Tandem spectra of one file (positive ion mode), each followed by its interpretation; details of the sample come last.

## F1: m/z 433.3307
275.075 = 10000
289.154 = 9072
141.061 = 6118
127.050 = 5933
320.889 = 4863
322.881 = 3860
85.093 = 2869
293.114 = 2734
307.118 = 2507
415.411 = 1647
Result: Ion formula probably C27H45O4+. Another ion of the same compound would help confirm this. Some main peaks are unassigned, so the spectrum may be mixed. It comes off at 4825 s.

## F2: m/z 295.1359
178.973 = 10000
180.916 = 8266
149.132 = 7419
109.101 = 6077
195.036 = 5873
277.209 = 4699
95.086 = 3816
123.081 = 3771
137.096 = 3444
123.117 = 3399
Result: Small ions: 149.132 C11H17+, 123.117 C9H15+, 123.081 C8H11O+, 109.101 C8H13+, 95.086 C7H11+. It comes off at 4825 s.

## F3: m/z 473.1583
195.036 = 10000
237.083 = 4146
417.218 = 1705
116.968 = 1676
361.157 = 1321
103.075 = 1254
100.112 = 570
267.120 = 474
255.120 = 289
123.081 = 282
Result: Small ions: 103.075 C5H11O2+, 100.112 C6H14N+. It comes off at 4827 s.

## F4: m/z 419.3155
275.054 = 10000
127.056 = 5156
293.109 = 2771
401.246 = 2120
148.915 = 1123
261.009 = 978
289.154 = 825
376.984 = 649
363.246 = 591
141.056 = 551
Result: Ion formula probably C26H43O4+. This scan alone may not settle the call. Some main peaks are unassigned, so the spectrum may be mixed. It comes off at 4829 s.

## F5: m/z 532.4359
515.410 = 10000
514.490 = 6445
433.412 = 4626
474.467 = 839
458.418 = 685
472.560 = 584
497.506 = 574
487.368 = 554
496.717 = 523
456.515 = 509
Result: Ion formula probably C33H58NO4+. It comes off at 4839 s.

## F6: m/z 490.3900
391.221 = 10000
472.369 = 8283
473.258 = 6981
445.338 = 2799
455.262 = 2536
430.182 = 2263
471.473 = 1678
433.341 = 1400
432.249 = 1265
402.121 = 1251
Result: Ion formula probably C30H52NO4+. This scan alone may not settle the call. Some main peaks are unassigned, so the spectrum may be mixed. It comes off at 4846 s.

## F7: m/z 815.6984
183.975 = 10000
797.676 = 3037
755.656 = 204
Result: Ion formula probably C47H96N2O6P+. It comes off at 4852 s.

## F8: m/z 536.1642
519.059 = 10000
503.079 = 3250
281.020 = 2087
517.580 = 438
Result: Reads as siloxane background ion. This scan alone may not settle the call. (p = 0.93). It comes off at 4861 s.

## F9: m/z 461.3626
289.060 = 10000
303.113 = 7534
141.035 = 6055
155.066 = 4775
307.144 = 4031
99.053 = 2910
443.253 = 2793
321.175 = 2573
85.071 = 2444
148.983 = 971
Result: The ion is C29H49O4+. This scan alone may not settle the call. Some main peaks are unassigned, so the spectrum may be mixed. It comes off at 4868 s.

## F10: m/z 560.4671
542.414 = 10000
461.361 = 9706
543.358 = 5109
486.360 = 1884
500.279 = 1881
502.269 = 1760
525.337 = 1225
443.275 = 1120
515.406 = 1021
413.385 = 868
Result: Ion formula probably C35H62NO4+. This scan alone may not settle the call. It comes off at 4871 s.

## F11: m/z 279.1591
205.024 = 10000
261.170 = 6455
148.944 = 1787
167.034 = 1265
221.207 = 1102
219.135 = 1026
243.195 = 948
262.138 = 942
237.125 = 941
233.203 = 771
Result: The ion is C16H23O4+. This scan alone may not settle the call. Some main peaks are unassigned, so the spectrum may be mixed. It comes off at 4873 s.

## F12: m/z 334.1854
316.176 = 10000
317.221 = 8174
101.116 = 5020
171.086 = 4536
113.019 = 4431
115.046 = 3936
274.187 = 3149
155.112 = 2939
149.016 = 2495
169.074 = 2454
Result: Losses from the precursor: H2O to 316.176. It comes off at 4881 s.

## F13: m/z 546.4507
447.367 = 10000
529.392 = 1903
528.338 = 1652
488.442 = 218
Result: Ion formula probably C34H60NO4+. This scan alone may not settle the call. It comes off at 4883 s.

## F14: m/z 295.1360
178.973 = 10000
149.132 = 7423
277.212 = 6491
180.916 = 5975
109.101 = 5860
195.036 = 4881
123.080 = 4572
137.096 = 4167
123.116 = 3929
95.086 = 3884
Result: Small ions: 149.132 C11H17+, 137.096 C9H13O+, 123.116 C9H15+, 123.080 C8H11O+, 109.101 C8H13+, 95.086 C7H11+. It comes off at 4885 s.

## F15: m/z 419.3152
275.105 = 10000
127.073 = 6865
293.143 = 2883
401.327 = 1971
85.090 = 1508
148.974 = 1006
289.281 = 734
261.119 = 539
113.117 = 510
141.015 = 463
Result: The ion is C26H43O4+. This scan alone may not settle the call. Some main peaks are unassigned, so the spectrum may be mixed. It comes off at 4889 s.

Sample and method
Organism: Mus musculus
Instrument: LTQ Orbitrap Velos
Study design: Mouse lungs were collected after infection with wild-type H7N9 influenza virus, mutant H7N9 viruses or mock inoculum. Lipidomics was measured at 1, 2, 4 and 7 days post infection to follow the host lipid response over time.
Material: lung
Time: 4 days
Method: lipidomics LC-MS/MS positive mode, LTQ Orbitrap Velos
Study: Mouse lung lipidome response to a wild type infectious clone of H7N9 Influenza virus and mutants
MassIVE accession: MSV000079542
